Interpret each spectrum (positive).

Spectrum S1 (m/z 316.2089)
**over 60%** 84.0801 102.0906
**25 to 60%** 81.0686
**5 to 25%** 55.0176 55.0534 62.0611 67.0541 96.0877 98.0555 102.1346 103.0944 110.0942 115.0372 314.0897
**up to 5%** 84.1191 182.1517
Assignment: C16H30NO5+; most likely C16H29NO5 as [M+H]+. No structure assigned. Estimated probability 0.72. tR 19.1 min.
Ranked candidates for C16H29NO5 [M+H]+: 0.18 COC(=O)CCC(=O)OCCN1C(C)(C)CC(O)CC1(C)C; 0.08 COC(=O)CCC(=O)OC1CC(C)(C)N(CCO)C(C)(C)C1 (in silico); 0.06 C=C(CC(=O)OC)OOCCN1C(C)(C)CC(O)CC1(C)C; 0.68 none of these
Assigned peaks: m/z 55.0176 C3H3O+; m/z 55.0534 C4H7+; m/z 67.0541 C5H7+; m/z 81.0686 C6H9+; m/z 84.0801 C5H10N+; m/z 102.0906 C5H12NO+; m/z 115.0372 C5H7O3+

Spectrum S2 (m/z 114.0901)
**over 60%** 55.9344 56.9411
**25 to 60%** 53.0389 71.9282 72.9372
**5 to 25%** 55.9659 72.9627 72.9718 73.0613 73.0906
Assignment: Likely inorganic or metal-containing ion. Estimated probability 0.80. tR 19.2 min.

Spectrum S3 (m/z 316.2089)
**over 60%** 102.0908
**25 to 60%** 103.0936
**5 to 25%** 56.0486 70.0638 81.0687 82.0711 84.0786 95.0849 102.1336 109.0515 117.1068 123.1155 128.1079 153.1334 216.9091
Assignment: C16H30NO5+; most likely C16H29NO5 as [M+H]+. No structure assigned. This scan alone may not settle the call. Estimated probability 0.72. tR 19.2 min.
Assigned peaks: m/z 56.0486 C3H6N+; m/z 70.0638 C4H8N+; m/z 81.0687 C6H9+; m/z 95.0849 C7H11+; m/z 102.0908 C5H12NO+; m/z 109.0515 C6H7NO+•; m/z 123.1155 C9H15+ (C7H15NO5 lost)

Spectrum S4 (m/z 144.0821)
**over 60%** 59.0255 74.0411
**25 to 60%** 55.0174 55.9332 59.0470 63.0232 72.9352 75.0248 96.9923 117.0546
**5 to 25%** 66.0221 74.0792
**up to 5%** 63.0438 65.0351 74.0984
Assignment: By mass alone: 63.0232 C5H3+. No formula scored well. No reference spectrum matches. tR 19.4 min.

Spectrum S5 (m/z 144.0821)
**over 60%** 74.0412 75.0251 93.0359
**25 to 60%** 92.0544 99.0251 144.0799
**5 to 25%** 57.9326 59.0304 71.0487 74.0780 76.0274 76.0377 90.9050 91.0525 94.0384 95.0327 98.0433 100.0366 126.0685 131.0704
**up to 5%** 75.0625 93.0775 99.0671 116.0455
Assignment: Precursor loses C2H7N to 99.0251. No formula scored well. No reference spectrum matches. tR 19.3 min.

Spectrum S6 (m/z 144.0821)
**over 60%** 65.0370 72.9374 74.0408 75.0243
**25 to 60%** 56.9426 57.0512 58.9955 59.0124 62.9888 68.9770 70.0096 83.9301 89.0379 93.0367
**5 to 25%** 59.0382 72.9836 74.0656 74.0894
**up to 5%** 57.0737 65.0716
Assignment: No formula scored well. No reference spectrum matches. tR 19.0 min.

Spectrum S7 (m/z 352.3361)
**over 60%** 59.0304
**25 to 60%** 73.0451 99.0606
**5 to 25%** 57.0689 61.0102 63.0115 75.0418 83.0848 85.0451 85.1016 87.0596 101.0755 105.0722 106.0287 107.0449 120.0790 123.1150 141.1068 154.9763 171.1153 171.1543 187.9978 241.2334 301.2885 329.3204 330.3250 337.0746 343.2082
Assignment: By mass alone: 120.0790 C8H10N+, 83.0848 C6H11+, 57.0689 C4H9+. No formula scored well. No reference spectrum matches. tR 19.3 min.

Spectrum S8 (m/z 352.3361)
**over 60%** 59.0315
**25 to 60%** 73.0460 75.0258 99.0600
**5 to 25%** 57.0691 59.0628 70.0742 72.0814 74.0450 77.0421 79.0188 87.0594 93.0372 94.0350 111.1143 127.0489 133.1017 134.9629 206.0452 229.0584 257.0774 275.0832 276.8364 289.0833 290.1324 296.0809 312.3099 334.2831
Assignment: By mass alone: 127.0489 C5H7N2O2+, 57.0691 C4H9+. No formula scored well. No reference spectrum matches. tR 19.0 min.

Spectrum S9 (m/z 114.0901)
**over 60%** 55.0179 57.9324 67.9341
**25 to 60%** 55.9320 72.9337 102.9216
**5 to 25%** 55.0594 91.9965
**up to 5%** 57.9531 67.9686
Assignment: Ion formula C6H12NO+; adduct and structure open. This scan alone may not settle the call. Much of the strong signal is not assigned to this ion. tR 19.3 min.

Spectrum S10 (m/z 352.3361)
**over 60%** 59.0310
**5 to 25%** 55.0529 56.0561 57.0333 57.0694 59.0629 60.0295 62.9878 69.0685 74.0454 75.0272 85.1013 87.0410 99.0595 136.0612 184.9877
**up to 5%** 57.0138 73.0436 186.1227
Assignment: By mass alone: 85.1013 C6H13+, 69.0685 C5H9+, 57.0694 C4H9+, 57.0333 C3H5O+, 55.0529 C4H7+. No formula scored well. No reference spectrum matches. tR 19.1 min.

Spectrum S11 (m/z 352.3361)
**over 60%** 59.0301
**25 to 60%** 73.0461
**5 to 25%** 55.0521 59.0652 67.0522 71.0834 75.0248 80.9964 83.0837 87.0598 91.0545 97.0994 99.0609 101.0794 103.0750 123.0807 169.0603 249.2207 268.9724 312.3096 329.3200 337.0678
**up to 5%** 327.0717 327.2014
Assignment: By mass alone: 103.0750 C5H11O2+, 97.0994 C7H13+, 91.0545 C7H7+. Often a marker: 91.0545 (benzyl or tropylium); isomers are possible. No formula scored well. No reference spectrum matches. tR 19.2 min.

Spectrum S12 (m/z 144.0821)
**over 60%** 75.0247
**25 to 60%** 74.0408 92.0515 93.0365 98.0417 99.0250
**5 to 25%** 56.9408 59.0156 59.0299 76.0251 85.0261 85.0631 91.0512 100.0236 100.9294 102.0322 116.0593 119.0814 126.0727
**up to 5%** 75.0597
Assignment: Precursor loses H2O to 126.0727, C2H7N to 99.0250. No formula scored well. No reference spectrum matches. tR 19.4 min.

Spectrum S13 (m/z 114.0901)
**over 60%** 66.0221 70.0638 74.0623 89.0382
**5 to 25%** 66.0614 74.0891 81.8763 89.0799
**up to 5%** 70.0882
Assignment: C6H12NO+; most likely C6H11NO as [M+H]+. No structure assigned. Much of the strong signal is not assigned to this ion. tR 19.1 min.

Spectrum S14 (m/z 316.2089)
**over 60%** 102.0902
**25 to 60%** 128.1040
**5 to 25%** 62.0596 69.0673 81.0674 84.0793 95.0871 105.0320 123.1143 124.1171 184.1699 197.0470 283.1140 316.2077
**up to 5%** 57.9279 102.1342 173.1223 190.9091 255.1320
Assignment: C16H30NO5+; most likely C16H29NO5 as [M+H]+. No structure assigned. This scan alone may not settle the call. Estimated probability 0.83. tR 19.1 min.
Assigned peaks: m/z 62.0596 C2H8NO+; m/z 84.0793 C5H10N+; m/z 102.0902 C5H12NO+; m/z 105.0320 C7H5O+; m/z 316.2077 C16H30NO5+ precursor

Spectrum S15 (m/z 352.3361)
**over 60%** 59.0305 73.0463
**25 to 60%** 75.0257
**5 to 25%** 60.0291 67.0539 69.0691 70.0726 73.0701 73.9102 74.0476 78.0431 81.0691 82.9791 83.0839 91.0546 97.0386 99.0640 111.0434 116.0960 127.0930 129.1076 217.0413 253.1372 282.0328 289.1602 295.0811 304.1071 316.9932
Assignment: By mass alone: 97.0386 C4H5N2O+, 83.0839 C6H11+, 81.0691 C6H9+, 69.0691 C5H9+, 67.0539 C5H7+. No formula scored well. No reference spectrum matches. tR 19.2 min.

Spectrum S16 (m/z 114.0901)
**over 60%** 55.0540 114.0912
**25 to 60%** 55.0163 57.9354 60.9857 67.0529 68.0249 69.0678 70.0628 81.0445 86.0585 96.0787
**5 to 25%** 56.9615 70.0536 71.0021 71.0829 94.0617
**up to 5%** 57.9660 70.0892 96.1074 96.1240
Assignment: C6H12NO+; most likely C6H11NO as [M+H]+. No structure assigned. tR 19.2 min.

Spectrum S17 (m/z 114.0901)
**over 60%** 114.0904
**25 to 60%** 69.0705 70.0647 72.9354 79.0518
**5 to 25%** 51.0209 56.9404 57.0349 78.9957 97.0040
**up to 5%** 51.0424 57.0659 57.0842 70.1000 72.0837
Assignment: Ion formula C6H12NO+; adduct and structure open. This scan alone may not settle the call. tR 19.3 min.

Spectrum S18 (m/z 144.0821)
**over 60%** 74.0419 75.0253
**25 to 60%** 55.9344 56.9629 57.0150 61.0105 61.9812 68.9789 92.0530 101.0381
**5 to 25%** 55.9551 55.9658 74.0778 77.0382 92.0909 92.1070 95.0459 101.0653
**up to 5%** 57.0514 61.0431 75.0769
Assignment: By mass alone: 101.0381 C8H5+, 77.0382 C6H5+. No formula scored well. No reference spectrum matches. tR 19.1 min.

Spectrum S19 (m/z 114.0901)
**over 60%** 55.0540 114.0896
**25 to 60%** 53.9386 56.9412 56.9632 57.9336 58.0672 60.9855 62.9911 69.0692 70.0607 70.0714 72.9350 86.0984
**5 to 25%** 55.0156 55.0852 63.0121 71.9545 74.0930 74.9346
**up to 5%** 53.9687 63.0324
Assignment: Ion formula probably C6H12NO+. Much of the strong signal is not assigned to this ion. tR 19.1 min.

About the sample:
Organism or sample type: Brachypodium distachyon
Instrument: 6520 Quadrupole Time-of-Flight LC/MS
Study design: Brachypodium distachyon was grown semihydroponically with or without Pseudomonas fluorescens SBW25 and with or without iron in the watering solution. The growth solution (exometabolome) was analysed to see how iron deprivation and the bacterium change exuded metabolites such as phytosiderophores.
This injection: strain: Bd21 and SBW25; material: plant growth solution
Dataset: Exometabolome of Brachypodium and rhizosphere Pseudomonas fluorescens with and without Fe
